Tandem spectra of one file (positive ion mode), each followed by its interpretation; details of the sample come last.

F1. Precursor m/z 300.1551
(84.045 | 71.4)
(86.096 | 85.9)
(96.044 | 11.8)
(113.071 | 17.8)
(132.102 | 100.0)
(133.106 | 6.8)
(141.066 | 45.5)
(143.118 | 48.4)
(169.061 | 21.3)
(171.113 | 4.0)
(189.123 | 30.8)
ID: Ion C13H22N3O5+, likely [M+H]+ of C13H21N3O5; structure open. Class: Carboxylic acids and derivatives. (p = 0.87). It comes off at 171 s.
Possible structures for C13H21N3O5 [M+H]+ (probability): CC(C)CC(NC(=O)CNC(=O)C1CCC(=O)N1)C(=O)O (in silico), p=0.15 | other, p=0.85
Peaks: 84.045 C4H6NO+ | 86.096 C5H12N+ | 96.044 C5H6NO+ | 113.071 C5H9N2O+ | 132.102 C6H14NO2+ | 141.066 C6H9N2O2+ | 143.118 C7H15N2O+ | 169.061 C7H9N2O3+ | 171.113 C8H15N2O2+ | 189.123 C8H17N2O3+

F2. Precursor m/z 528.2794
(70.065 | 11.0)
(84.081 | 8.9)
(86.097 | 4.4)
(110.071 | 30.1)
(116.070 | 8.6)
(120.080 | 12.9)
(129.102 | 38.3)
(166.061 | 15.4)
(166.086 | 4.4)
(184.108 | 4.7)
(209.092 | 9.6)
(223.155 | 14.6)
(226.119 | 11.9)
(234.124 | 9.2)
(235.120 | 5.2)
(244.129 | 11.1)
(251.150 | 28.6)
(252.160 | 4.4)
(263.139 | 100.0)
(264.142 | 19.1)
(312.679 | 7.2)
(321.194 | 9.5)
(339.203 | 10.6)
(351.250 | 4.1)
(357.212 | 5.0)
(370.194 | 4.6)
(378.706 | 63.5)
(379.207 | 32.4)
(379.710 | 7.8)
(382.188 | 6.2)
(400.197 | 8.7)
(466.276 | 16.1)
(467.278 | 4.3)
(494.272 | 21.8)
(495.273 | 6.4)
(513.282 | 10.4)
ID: Small ions: 129.102 C6H13N2O+, 120.080 C8H10N+, 116.070 C5H10NO2+, 110.071 C5H8N3+, 84.081 C5H10N+, 70.065 C4H8N+. No formula scored well. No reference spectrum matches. It comes off at 170 s.

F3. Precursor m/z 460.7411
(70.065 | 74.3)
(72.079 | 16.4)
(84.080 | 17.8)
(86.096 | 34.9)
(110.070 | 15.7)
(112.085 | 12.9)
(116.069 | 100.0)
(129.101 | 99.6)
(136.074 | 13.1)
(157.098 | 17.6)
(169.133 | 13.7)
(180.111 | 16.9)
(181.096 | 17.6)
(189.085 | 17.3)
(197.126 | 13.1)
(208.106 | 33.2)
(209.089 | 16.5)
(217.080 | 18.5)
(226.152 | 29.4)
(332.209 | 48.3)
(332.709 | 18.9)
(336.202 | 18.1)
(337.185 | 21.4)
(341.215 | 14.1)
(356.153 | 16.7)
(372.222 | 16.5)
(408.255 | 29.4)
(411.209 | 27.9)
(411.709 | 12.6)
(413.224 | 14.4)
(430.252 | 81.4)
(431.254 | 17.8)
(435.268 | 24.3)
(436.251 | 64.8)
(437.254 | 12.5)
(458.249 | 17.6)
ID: Small ions: 84.080 C5H10N+, 70.065 C4H8N+. No formula scored well. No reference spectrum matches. It comes off at 176 s.

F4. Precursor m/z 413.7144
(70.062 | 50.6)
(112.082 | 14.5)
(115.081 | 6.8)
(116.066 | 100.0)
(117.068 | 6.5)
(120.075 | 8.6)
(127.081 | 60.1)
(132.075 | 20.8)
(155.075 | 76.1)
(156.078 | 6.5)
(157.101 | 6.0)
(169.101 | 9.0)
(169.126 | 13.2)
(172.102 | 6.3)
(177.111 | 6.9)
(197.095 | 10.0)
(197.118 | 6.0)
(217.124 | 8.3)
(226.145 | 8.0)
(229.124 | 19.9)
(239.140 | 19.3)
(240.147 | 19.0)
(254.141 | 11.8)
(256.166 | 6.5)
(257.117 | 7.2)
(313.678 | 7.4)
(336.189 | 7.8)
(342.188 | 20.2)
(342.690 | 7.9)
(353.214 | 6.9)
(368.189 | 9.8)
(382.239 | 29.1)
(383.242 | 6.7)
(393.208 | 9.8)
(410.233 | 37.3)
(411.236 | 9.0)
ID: Small ions: 169.101 C13H13+, 157.101 C12H13+. No formula scored well. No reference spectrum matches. It comes off at 193 s.

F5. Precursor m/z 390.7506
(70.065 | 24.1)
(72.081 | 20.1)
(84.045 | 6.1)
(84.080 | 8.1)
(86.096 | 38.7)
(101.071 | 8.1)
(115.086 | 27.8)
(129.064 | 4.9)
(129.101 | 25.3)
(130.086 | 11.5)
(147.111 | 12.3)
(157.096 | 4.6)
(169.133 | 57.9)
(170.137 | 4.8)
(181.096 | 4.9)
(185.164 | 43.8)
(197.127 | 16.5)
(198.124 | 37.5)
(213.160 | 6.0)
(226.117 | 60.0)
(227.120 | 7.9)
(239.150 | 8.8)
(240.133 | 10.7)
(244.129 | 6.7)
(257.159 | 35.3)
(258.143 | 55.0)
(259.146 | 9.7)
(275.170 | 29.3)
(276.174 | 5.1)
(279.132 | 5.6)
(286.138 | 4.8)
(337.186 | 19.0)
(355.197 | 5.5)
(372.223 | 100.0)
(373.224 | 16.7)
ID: Small ions: 101.071 C4H9N2O+, 72.081 C4H10N+, 70.065 C4H8N+. No formula scored well. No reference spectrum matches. It comes off at 172 s.

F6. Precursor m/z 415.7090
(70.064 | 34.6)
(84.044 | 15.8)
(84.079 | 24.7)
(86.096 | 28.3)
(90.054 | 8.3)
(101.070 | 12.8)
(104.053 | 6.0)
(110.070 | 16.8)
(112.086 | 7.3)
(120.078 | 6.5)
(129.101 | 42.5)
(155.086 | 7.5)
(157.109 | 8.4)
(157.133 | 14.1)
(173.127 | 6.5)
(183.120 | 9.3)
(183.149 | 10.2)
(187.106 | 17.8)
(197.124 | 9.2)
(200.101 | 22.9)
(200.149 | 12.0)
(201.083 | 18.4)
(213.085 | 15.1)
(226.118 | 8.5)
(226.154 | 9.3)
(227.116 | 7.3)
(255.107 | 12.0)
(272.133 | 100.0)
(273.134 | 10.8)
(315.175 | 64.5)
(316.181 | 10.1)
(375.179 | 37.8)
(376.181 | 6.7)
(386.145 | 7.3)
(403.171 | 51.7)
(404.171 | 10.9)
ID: Small ions: 155.086 C12H11+, 86.096 C5H12N+, 84.044 C4H6NO+. No formula scored well. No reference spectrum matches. It comes off at 174 s.

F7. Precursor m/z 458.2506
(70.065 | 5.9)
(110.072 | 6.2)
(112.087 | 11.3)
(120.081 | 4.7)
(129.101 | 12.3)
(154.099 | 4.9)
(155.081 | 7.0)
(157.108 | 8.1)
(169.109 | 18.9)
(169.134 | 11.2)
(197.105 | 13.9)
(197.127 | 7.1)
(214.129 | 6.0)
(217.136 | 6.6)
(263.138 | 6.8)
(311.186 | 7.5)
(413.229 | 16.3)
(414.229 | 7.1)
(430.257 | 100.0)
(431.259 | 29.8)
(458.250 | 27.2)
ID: Best ion formula, uncertain: C22H32N7O4+. (p = 0.71). It comes off at 169 s.
Peaks: 70.065 C4H8N+ | 112.087 C5H10N3+ | 120.081 C8H10N+ | 129.101 C6H13N2O+ | 155.081 C7H11N2O2+ | 157.108 C6H13N4O+ | 169.109 C7H13N4O+ | 169.134 C9H17N2O+ | 197.105 C10H15NO3+• | 413.229 C21H29N6O3+ | 430.257 C21H32N7O3+ | 458.250 C22H32N7O4+ precursor

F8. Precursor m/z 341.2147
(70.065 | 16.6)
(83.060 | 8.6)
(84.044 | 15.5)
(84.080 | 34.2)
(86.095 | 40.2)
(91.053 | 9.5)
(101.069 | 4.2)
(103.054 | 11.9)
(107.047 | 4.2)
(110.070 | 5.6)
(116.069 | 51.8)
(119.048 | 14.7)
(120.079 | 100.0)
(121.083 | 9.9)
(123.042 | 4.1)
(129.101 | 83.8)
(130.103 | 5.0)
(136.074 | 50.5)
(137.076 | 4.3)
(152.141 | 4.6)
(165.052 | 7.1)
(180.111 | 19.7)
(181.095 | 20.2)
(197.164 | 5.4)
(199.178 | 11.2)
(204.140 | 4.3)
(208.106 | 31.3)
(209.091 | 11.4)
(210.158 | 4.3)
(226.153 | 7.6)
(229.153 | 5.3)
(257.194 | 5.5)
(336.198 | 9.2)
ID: Small ions: 84.044 C4H6NO+, 83.060 C4H7N2+, 70.065 C4H8N+. No formula scored well. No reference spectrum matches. It comes off at 177 s.

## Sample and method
Source given for the study: food metagenome
MS platform: maXis
Preparation in this study: Foods extracted in ethanol; C18 reversed-phase UHPLC on a Bruker maXis Impact, positive polarity LC-MS/MS.
Dose: 1x dilution
Extract: ethanol
Method: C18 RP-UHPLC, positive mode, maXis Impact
Material: food
Dataset: FOOD Project - Plate 1
